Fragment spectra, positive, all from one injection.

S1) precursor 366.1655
- 60.0450/2
- 70.0655/12 <C4H8N+>
- 72.0812/17 <C4H10N+>
- 74.0604/2
- 84.0446/12 <C4H6NO+>
- 84.0810/7 <C5H10N+>
- 86.0966/22 <C5H12N+>
- 102.0551/57 <C4H8NO2+>
- 110.0602/3
- 110.0715/4
- 120.0809/55 <C8H10N+>
- 121.0843/4
- 127.0867/2
- 128.0710/4
- 129.1022/9 <C6H13N2O+>
- 130.0499/2
- 136.0758/3
- 138.0554/6 <C7H8NO2+>
- 143.0818/3
- 155.0817/35 <C7H11N2O2+>
- 156.0855/3
- 166.0865/42 <C9H12NO2+>
- 167.0898/3
- 173.0923/100 <C7H13N2O3+ (loss of C10H11NO3)>
- 174.0959/9
- 183.0764/2
- 201.0871/58 <C8H13N2O4+ (loss of C9H11NO2)>
- 201.1248/2
- 202.0909/5
- 207.1128/2
- 219.1494/6 <C13H19N2O+ (loss of C4H5NO5)>
- 231.1133/6 <C13H15N2O2+ (loss of C4H9NO4)>
- 233.1657/3
- 236.1871/2
- 277.1187/7 <C14H17N2O4+ (loss of C3H7NO2)>
- 311.2011/2
-> [M+H]+ of C17H23N3O6; a weak lead is Glu-Ala-Phe, CC(NC(=O)C(N)CCC(=O)O)C(=O)NC(Cc1ccccc1)C(=O)O or something close to it. Confidence 0.52. Eluted at 1.6 min.
Ranked candidates for C17H23N3O6 [M+H]+: Glu-Ala-Phe, CC(NC(=O)C(N)CCC(=O)O)C(=O)NC(Cc1ccccc1)C(=O)O, p=0.42; none of these, p=0.58

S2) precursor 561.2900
- 70.0655/15 <C4H8N+>
- 72.0812/22 <C4H10N+>
- 74.0604/34 <C3H8NO+>
- 84.0446/14 <C4H6NO+>
- 86.0967/63 <C5H12N+>
- 101.0711/24 <C4H9N2O+>
- 102.0552/25 <C4H8NO2+>
- 127.0868/7 <C6H11N2O+>
- 129.0659/14 <C5H9N2O2+>
- 129.1025/8 <C6H13N2O+>
- 132.1021/46 <C6H14NO2+>
- 145.0974/100 <C6H13N2O2+>
- 155.0817/17 <C7H11N2O2+>
- 169.0612/13 <C7H9N2O3+>
- 171.1127/11 <C8H15N2O2+>
- 173.0924/94 <C7H13N2O3+>
- 187.0717/24 <C7H11N2O4+>
- 199.1080/8 <C9H15N2O3+>
- 201.0868/17 <C8H13N2O4+>
- 203.1390/19 <C9H19N2O3+>
- 212.1034/22 <C9H14N3O3+>
- 230.1141/8 <C9H16N3O4+>
- 231.0616/13
- 240.0979/10 <C10H14N3O4+>
- 258.1093/24 <C10H16N3O5+>
- 284.1231/7
- 302.0984/12
- 302.1344/15 <C12H20N3O6+>
- 323.1345/7
- 341.1476/6
- 359.1573/9 <C14H23N4O7+>
- 389.2009/13
- 402.1983/7 <C16H28N5O7+ (loss of C7H13NO3)>
- 412.1817/19 <C17H26N5O7+ (loss of C6H15NO3)>
- 430.1932/16 <C17H28N5O8+ (loss of C6H13NO2)>
- 561.2878/9 <C23H41N6O10+ (precursor)>
-> Best ion formula, uncertain: C23H41N6O10+. Confidence 0.52. Eluted at 1.6 min.

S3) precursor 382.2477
- 56.0501/5 <C3H6N+>
- 60.0450/2
- 70.0655/17 <C4H8N+>
- 72.0812/24 <C4H10N+>
- 74.0604/6 <C3H8NO+>
- 84.0447/8 <C4H6NO+>
- 84.0809/12 <C5H10N+>
- 86.0966/38 <C5H12N+>
- 102.0551/4 <C4H8NO2+>
- 104.0529/5
- 110.0715/100 <C5H8N3+>
- 111.0748/4
- 120.0809/29 <C8H10N+>
- 121.0844/5
- 129.1025/16 <C6H13N2O+>
- 133.1014/2
- 136.0762/7 <C8H10NO+>
- 138.0663/10 <C6H8N3O+>
- 143.0853/4
- 150.0582/4
- 157.1011/4 <C12H13+>
- 173.0951/4
- 178.1341/21 <C10H16N3+>
- 223.1558/65 <C11H19N4O+ (loss of C7H13NO3)>
- 224.1586/8
- 233.0954/4
- 251.1505/44 <C12H19N4O2+ (loss of C6H13NO2)>
- 252.1527/5
- 309.1844/5
- 327.1962/9
- 345.2082/6
- 363.2173/5
- 382.2472/14 <C18H32N5O4+ (precursor)>
-> [M+H]+ of C18H31N5O4; a weak lead is CCC(C)C(NC(=O)C(Cc1cnc[nH]1)NC(=O)C(N)CC(C)C)C(=O)O or something close to it. Likely class: Polypeptides. Confidence 0.52. Eluted at 1.6 min.

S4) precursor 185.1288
- 55.0548/10 <C4H7+ (loss of C5H10N2O2)>
- 60.0449/2
- 83.0858/27 <C6H11+ (loss of C3H6N2O2)>
- 84.9599/8
- 93.0700/2
- 111.0806/3
- 117.9799/2
- 126.0915/100 <C7H12NO+ (loss of C2H5NO)>
- 127.0949/8
- 139.0755/7 <C8H11O2+ (loss of CH6N2)>
- 140.1071/2
- 143.9970/2
- 166.0865/2
- 168.1021/6 <C9H14NO2+ (loss of NH3)>
- 185.1287/32 <C9H17N2O2+ (precursor)>
-> C9H17N2O2+; most likely C9H16N2O2 as [M+H]+. No structure assigned. Confidence 0.76. Eluted at 1.6 min.

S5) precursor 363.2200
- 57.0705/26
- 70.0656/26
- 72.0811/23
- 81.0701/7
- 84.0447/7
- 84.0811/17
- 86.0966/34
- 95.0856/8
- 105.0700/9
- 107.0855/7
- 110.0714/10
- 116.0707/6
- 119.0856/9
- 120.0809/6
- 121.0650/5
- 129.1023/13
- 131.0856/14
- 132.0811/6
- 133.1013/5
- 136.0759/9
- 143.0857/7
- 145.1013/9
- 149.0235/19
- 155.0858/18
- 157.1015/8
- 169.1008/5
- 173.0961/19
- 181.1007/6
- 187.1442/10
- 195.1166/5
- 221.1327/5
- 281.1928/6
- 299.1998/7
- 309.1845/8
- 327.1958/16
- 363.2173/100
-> Small ions: 169.1008 C13H13+, 157.1015 C12H13+, 155.0858 C12H11+, 145.1013 C11H13+, 143.0857 C11H11+, 136.0759 C8H10NO+, 133.1013 C10H13+, 132.0811 C9H10N+, 131.0856 C10H11+, 120.0809 C8H10N+, 119.0856 C9H11+, 116.0707 C5H10NO2+, 107.0855 C8H11+, 105.0700 C8H9+, 95.0856 C7H11+, 86.0966 C5H12N+, 84.0811 C5H10N+, 84.0447 C4H6NO+, 81.0701 C6H9+, 72.0811 C4H10N+, 70.0656 C4H8N+, 57.0705 C4H9+. Commonly read as 136.0759 (tyrosine immonium), 120.0809 (phenylalanine immonium), 86.0966 (leucine or isoleucine immonium), though other structures fit. Eluted at 1.7 min.

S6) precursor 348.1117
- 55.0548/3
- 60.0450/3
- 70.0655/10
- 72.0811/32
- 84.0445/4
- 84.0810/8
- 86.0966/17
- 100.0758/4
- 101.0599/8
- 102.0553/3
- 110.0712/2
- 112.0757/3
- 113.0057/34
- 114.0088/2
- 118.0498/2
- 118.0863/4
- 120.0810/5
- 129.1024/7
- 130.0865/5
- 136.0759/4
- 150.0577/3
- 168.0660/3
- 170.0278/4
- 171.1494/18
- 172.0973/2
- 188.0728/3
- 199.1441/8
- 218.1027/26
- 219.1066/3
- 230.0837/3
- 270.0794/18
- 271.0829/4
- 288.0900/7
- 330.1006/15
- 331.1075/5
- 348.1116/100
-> Tentative formulas, best first: C14H22NO7S+ 0.49. Neutral losses: H2O to 330.1006, C2H4O2 to 288.0900. Small ions: 172.0973 C8H14NO3+, 168.0660 C8H10NO3+, 130.0865 C6H12NO2+, 120.0810 C8H10N+, 118.0863 C5H12NO2+, 118.0498 C4H8NO3+, 110.0712 C5H8N3+, 102.0553 C4H8NO2+, 101.0599 C5H9O2+, 86.0966 C5H12N+, 84.0810 C5H10N+, 84.0445 C4H6NO+, 72.0811 C4H10N+, 70.0655 C4H8N+, 60.0450 C2H6NO+, 55.0548 C4H7+. Commonly read as 86.0966 (leucine or isoleucine immonium), 84.0810 (lysine or pipecolate immonium), 70.0655 (proline immonium), though other structures fit. Eluted at 1.7 min.

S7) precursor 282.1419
- 56.0501/2 <C3H6N+>
- 60.0450/1
- 69.0703/1
- 70.0655/7 <C4H8N+>
- 72.0812/6 <C4H10N+>
- 74.0604/4 <C3H8NO+>
- 84.0446/3 <C4H6NO+ (loss of C7H15N2NaO3)>
- 84.0810/6 <C5H10N+ (loss of C6H11N2NaO4)>
- 86.0966/14 <C5H12N+ (loss of C6H9N2NaO4)>
- 89.0597/2 <C4H9O2+ (loss of C7H12N3NaO2)>
- 110.0714/3 <C5H8N3+ (loss of C6H13NaO4)>
- 116.0708/5 <C5H10NO2+ (loss of C6H11N2NaO2)>
- 120.0809/37 <C8H10N+ (loss of C3H11N2NaO4)>
- 121.0845/4
- 129.1024/6 <C6H13N2O+ (loss of C5H8NNaO3)>
- 130.0865/2 <C6H12NO2+ (loss of C5H9N2NaO2)>
- 133.0860/2 <C6H13O3+ (loss of C5H8N3NaO)>
- 134.0813/14 <C5H12NO3+ (loss of C6H9N2NaO)>
- 136.0757/5 <C8H10NO+ (loss of C3H11N2NaO3)>
- 144.0657/3 <C6H10NO3+ (loss of C5H11N2NaO)>
- 147.1126/2 <C6H15N2O2+ (loss of C5H6NNaO2)>
- 173.1288/1
- 175.1198/1
- 178.0864/5 <C10H12NO2+ (loss of CH9N2NaO2)>
- 187.1452/1
- 195.1130/9 <C10H15N2O2+ (loss of CH6NNaO2)>
- 237.1241/7
- 238.1264/1
- 241.0386/4
- 259.0491/5
- 263.1386/2
- 265.1138/2
- 282.1423/100 <C11H21N3NaO4+ (precursor)>
-> C11H21N3NaO4+; most likely C11H21N3O4 as [M+Na]+. No structure assigned. Likely class: Carboxylic acids and derivatives. This ion alone may not settle the call. Confidence 0.88. Eluted at 1.7 min.

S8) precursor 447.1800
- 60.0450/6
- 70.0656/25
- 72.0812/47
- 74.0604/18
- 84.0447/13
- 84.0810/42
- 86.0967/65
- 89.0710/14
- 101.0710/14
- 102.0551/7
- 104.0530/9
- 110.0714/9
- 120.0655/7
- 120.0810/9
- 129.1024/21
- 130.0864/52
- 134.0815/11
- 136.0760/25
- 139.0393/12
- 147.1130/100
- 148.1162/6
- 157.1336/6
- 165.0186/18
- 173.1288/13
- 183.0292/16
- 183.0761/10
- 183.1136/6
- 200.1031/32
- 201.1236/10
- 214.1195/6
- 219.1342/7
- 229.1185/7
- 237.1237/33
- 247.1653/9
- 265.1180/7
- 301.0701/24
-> Tentative formulas, best first: C19H31N2O8S+ 0.13. Small ions: 147.1130 C6H15N2O2+, 139.0393 C7H7O3+, 136.0760 C8H10NO+, 134.0815 C5H12NO3+, 120.0810 C8H10N+, 120.0655 C4H10NO3+, 102.0551 C4H8NO2+, 101.0710 C4H9N2O+, 89.0710 C3H9N2O+, 86.0967 C5H12N+, 84.0810 C5H10N+, 84.0447 C4H6NO+, 74.0604 C3H8NO+, 72.0812 C4H10N+, 70.0656 C4H8N+, 60.0450 C2H6NO+. Commonly read as 136.0760 (tyrosine immonium), 86.0967 (leucine or isoleucine immonium), 84.0810 (lysine or pipecolate immonium), though other structures fit. Eluted at 1.7 min.

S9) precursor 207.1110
- 56.9653/2
- 69.0340/10 <C4H5O+ (loss of C5H11N2NaO)>
- 69.0704/4
- 73.0651/2
- 84.0810/17 <C5H10N+ (loss of C4H6NNaO2)>
- 84.9599/30
- 86.0967/48 <C5H12N+ (loss of C4H4NNaO2)>
- 87.0443/80 <C4H7O2+ (loss of C5H9N2Na)>
- 87.0998/2
- 102.9704/6
- 105.0548/39
- 125.9864/8
- 129.1024/47 <C6H13N2O+ (loss of C3H3NaO)>
- 130.1057/3
- 132.1022/6 <C6H14NO2+ (loss of C3H2NNa)>
- 143.9970/13
- 155.0706/3
- 161.0123/4
- 162.0552/100
- 173.0813/3
- 184.9694/5
- 190.0499/8
- 191.0914/2
- 197.1648/2
- 207.1112/14 <C9H16N2NaO2+ (precursor)>
-> Best ion formula, uncertain: C9H16N2NaO2+. This ion alone may not settle the call. Confidence 0.85. Eluted at 1.7 min.

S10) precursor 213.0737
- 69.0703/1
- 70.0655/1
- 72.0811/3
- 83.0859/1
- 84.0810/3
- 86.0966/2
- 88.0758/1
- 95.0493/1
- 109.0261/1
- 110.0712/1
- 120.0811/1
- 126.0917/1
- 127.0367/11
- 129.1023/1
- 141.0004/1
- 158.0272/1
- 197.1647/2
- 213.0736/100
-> Small ions: 120.0811 C8H10N+, 110.0712 C5H8N3+, 83.0859 C6H11+, 70.0655 C4H8N+, 69.0703 C5H9+. Eluted at 1.7 min.

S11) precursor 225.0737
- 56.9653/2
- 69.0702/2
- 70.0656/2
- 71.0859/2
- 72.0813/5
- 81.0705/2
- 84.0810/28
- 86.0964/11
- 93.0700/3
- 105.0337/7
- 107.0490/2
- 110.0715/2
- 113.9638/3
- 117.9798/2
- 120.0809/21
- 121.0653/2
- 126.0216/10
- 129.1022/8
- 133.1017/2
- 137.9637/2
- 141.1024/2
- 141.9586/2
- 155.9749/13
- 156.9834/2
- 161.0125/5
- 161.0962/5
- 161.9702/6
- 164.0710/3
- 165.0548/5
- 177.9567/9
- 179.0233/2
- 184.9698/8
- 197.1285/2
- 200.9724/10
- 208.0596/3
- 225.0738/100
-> Small ions: 120.0809 C8H10N+, 93.0700 C7H9+, 81.0705 C6H9+, 72.0813 C4H10N+, 71.0859 C5H11+, 70.0656 C4H8N+, 69.0702 C5H9+. Commonly read as 120.0809 (phenylalanine immonium), though other structures fit. Eluted at 1.7 min.

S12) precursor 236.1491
- 55.0548/6 <C4H7+ (loss of C6H15NO5)>
- 57.0705/11 <C4H9+ (loss of C6H13NO5)>
- 69.0704/8 <C5H9+ (loss of C5H13NO5)>
- 70.0656/31 <C4H8N+ (loss of C6H14O5)>
- 72.0812/15 <C4H10N+ (loss of C6H12O5)>
- 81.0703/4 <C6H9+ (loss of C4H13NO5)>
- 84.0446/7 <C4H6NO+ (loss of C6H16O4)>
- 84.0811/35 <C5H10N+ (loss of C5H12O5)>
- 86.0966/100 <C5H12N+ (loss of C5H10O5)>
- 87.1000/7
- 91.0547/3
- 95.0856/7 <C7H11+ (loss of C3H11NO5)>
- 101.0598/7 <C5H9O2+ (loss of C5H13NO3)>
- 110.0715/4
- 114.1027/6
- 116.0709/7 <C5H10NO2+ (loss of C5H12O3)>
- 120.0810/33 <C8H10N+ (loss of C2H12O5)>
- 129.1025/25
- 130.0866/7 <C6H12NO2+ (loss of C4H10O3)>
- 132.1022/4
- 133.1014/4
- 135.1169/4
- 136.0761/4
- 144.0443/4
- 149.0192/9
- 163.0754/3
- 166.0864/11 <C9H12NO2+ (loss of CH10O3)>
- 176.0703/17
- 178.0864/3
- 179.1071/11
- 194.1152/3
- 208.0600/15
- 213.9229/15
- 217.0987/4
- 219.1387/3
- 229.1543/5
-> Best ion formula, uncertain: C10H22NO5+. This ion alone may not settle the call. Confidence 0.82. Eluted at 1.7 min.

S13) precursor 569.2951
- 69.0339/6 <C4H5O+>
- 70.0655/27 <C4H8N+>
- 72.0812/21 <C4H10N+>
- 74.0603/5 <C3H8NO+>
- 84.0810/8 <C5H10N+>
- 85.0285/38 <C4H5O2+>
- 86.0966/100 <C5H12N+>
- 87.0998/7
- 97.0284/5 <C5H5O2+>
- 109.0284/5 <C6H5O2+>
- 110.0713/10
- 129.1020/9 <C6H13N2O+>
- 132.1015/6 <C6H14NO2+>
- 136.0759/40 <C8H10NO+>
- 164.1076/9 <C10H14NO+>
- 186.1118/9 <C9H16NO3+>
- 187.1076/6 <C8H15N2O3+>
- 194.1178/9 <C11H16NO2+>
- 196.1330/40 <C11H18NO2+>
- 210.1130/10 <C11H16NO3+>
- 212.1283/23 <C11H18NO3+>
- 230.1386/22 <C11H20NO4+>
- 245.1856/42 <C12H25N2O3+>
- 284.1237/7
- 290.8882/6
- 323.1971/99
- 324.1995/21
- 353.2077/40
- 354.2087/6
- 371.2182/85 <C18H31N2O6+ (loss of C6H14O7)>
- 372.2204/10
- 389.2299/41 <C18H33N2O7+ (loss of C6H12O6)>
- 390.2311/8
- 392.1916/5 <C17H30NO9+ (loss of C7H15NO4)>
- 515.2558/8
- 533.2645/5
-> Best ion formula, uncertain: C24H45N2O13+. Confidence 0.53. Eluted at 1.7 min.

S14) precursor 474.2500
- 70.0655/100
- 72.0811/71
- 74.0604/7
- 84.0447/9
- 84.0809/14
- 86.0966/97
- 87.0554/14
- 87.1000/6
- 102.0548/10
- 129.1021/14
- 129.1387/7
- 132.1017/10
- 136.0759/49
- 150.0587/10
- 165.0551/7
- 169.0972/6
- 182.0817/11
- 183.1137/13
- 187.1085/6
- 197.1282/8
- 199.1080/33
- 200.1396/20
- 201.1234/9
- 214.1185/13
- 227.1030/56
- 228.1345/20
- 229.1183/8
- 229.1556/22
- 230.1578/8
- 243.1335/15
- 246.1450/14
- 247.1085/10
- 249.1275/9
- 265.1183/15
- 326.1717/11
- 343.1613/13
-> Small ions: 129.1387 C7H17N2+, 102.0548 C4H8NO2+, 87.0554 C3H7N2O+, 86.0966 C5H12N+, 84.0809 C5H10N+, 84.0447 C4H6NO+, 74.0604 C3H8NO+, 72.0811 C4H10N+, 70.0655 C4H8N+. Commonly read as 86.0966 (leucine or isoleucine immonium), 70.0655 (proline immonium), though other structures fit. Eluted at 1.7 min.

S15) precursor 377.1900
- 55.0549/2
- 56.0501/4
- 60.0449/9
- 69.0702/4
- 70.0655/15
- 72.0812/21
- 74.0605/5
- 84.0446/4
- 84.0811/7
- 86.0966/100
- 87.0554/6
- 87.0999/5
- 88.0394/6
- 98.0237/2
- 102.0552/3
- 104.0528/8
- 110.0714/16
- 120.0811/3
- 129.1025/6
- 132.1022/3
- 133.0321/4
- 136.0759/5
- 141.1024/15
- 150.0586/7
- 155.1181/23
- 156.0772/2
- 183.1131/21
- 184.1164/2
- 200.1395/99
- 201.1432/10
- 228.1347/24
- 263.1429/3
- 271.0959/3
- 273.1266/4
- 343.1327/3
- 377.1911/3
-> Small ions: 155.1181 C8H15N2O+, 136.0759 C8H10NO+, 129.1025 C6H13N2O+, 88.0394 C3H6NO2+, 87.0554 C3H7N2O+, 86.0966 C5H12N+, 84.0811 C5H10N+, 72.0812 C4H10N+, 70.0655 C4H8N+, 60.0449 C2H6NO+. Commonly read as 86.0966 (leucine or isoleucine immonium), though other structures fit. Eluted at 1.7 min.

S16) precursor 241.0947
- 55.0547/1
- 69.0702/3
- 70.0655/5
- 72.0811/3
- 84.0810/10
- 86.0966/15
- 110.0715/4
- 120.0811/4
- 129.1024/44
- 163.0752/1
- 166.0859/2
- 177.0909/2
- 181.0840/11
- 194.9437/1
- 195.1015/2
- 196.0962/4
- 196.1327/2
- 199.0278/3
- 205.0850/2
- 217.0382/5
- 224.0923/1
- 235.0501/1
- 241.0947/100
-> Best ion formula, uncertain: C12H14N2NaO2+. This ion alone may not settle the call. Eluted at 1.7 min.

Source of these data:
Sample origin: Rattus norvegicus
Acquired on: Q Exactive
Preparation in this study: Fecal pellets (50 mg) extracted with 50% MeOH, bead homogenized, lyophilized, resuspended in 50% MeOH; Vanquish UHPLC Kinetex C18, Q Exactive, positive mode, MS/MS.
Run details: material: feces
Project: ONR RatStudy
Keywords: Sleep Deprivation
